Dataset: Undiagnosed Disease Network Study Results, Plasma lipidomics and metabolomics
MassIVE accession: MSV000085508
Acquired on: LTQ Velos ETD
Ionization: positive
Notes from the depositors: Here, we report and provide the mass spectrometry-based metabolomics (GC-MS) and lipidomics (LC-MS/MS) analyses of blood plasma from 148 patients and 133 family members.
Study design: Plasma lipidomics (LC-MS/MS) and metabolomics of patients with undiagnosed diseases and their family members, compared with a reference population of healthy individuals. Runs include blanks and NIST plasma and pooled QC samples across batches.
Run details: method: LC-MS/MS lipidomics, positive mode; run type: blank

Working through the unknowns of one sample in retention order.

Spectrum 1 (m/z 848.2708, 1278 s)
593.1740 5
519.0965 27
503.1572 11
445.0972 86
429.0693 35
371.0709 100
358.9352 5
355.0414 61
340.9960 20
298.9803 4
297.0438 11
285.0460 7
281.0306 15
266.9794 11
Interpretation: Likely siloxane background ion. This scan alone may not settle the call.

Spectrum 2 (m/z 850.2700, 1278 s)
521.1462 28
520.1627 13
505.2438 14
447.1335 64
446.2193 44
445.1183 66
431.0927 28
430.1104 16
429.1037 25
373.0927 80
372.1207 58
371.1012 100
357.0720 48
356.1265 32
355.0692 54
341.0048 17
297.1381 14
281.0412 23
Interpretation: Likely siloxane background ion. This scan alone may not settle the call.

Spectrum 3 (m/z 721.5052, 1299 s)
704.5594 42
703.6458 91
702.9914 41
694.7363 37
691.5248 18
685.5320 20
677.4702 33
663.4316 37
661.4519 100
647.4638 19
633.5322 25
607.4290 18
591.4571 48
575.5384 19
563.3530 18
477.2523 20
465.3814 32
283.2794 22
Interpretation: Best ion formula, uncertain: C38H73O12+. This scan alone may not settle the call.

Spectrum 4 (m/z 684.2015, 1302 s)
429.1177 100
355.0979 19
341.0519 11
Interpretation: Likely siloxane background ion. This scan alone may not settle the call.

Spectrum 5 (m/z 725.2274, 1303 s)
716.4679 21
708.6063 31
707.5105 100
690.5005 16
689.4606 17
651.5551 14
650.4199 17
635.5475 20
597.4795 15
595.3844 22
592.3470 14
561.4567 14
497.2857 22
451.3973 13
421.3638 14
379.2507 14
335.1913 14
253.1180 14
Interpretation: Best ion formula, uncertain: C33H41O18+. This scan alone may not settle the call. Much of the strong signal is not assigned to this ion.

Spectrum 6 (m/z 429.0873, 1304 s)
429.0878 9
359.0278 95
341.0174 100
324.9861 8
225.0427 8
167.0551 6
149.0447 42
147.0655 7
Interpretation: Likely siloxane background ion.

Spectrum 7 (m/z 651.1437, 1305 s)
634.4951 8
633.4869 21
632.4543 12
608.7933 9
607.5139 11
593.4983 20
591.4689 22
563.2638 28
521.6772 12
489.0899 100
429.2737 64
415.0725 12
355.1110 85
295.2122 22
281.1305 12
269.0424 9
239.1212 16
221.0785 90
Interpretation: Likely siloxane background ion. This scan alone may not settle the call.

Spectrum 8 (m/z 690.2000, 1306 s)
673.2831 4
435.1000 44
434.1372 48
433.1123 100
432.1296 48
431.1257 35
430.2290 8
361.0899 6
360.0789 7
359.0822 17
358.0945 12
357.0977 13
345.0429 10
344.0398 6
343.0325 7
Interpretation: Formula candidates: C32H36NO16+ (score 0.18, explains 93%).

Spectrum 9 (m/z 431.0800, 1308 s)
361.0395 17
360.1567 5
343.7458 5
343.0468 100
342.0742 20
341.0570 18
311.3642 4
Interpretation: Likely inorganic or metal-containing ion. This scan alone may not settle the call.

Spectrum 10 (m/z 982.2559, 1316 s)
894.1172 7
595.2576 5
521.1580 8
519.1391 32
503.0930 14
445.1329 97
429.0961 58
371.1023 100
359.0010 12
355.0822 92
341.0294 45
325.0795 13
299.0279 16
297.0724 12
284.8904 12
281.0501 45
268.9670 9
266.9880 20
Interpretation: Likely siloxane background ion. This scan alone may not settle the call.

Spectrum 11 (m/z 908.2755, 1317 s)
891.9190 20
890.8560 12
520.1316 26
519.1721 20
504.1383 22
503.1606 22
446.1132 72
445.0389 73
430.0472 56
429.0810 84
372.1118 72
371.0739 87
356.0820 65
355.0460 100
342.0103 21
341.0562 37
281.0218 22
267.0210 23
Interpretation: Likely siloxane background ion. This scan alone may not settle the call.

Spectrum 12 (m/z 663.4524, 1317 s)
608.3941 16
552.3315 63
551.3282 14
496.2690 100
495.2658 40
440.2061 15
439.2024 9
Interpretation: Likely Tris(2,4-di-tert-butylphenyl)phosphate, CC(C)(C)c1ccc(OP(=O)(Oc2ccc(C(C)(C)C)cc2C(C)(C)C)Oc2ccc(C(C)(C)C)cc2C(C)(C)C)c(C(C)(C)C)c1 (C42H63O4P, [M+H]+).

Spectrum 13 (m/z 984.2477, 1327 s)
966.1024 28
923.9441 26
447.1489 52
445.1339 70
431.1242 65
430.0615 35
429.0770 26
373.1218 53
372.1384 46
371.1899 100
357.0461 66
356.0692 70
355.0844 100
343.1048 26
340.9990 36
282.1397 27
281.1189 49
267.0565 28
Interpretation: Likely siloxane background ion. This scan alone may not settle the call.

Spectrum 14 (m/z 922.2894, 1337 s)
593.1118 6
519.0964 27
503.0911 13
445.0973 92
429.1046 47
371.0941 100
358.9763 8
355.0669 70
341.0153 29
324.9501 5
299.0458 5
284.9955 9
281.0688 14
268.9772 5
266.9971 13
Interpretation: Likely siloxane background ion. This scan alone may not settle the call.

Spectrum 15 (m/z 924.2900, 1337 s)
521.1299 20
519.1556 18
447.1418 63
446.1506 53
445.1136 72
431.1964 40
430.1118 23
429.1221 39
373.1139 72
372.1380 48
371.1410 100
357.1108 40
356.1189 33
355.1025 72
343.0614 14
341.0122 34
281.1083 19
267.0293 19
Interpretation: Likely siloxane background ion. This scan alone may not settle the call.

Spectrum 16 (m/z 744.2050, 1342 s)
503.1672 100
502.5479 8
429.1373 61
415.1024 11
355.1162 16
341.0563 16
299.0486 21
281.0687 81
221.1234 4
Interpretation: Likely siloxane background ion. This scan alone may not settle the call.

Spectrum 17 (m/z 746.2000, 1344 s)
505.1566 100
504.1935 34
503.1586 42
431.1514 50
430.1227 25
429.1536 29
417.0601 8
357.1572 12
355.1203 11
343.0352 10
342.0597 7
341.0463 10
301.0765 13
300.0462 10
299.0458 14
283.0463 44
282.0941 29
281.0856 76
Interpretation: Likely siloxane background ion. This scan alone may not settle the call.

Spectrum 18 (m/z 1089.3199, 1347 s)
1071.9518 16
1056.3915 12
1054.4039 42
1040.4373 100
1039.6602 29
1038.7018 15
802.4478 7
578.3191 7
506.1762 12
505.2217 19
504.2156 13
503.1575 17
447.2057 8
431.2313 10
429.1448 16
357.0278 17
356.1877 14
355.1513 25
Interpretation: Best ion formula, uncertain: C54H57O24+. Much of the strong signal is not assigned to this ion.

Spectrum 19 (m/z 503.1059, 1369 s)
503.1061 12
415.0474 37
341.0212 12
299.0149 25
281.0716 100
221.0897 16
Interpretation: Likely siloxane background ion. This scan alone may not settle the call.

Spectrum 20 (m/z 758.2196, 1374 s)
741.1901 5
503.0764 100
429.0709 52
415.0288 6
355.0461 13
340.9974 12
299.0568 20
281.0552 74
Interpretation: Likely siloxane background ion. This scan alone may not settle the call.

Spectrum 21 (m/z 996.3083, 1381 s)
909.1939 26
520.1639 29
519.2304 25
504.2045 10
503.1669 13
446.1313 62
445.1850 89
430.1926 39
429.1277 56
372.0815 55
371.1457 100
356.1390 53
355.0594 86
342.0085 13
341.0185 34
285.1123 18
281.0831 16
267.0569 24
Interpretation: Likely siloxane background ion. This scan alone may not settle the call.

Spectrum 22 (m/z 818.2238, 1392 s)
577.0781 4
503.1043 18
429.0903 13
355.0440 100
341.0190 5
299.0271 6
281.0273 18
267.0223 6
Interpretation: Likely siloxane background ion. This scan alone may not settle the call.

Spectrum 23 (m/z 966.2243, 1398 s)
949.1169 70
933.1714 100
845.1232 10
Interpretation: Likely siloxane background ion. This scan alone may not settle the call.

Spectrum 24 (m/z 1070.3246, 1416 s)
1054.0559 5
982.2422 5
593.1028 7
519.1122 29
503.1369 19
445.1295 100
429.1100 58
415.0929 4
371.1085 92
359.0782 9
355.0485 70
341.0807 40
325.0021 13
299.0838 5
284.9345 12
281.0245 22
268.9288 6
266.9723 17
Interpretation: Likely siloxane background ion. This scan alone may not settle the call.

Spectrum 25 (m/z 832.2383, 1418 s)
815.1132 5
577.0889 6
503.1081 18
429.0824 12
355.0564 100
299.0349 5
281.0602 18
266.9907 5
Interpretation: Likely siloxane background ion. This scan alone may not settle the call.
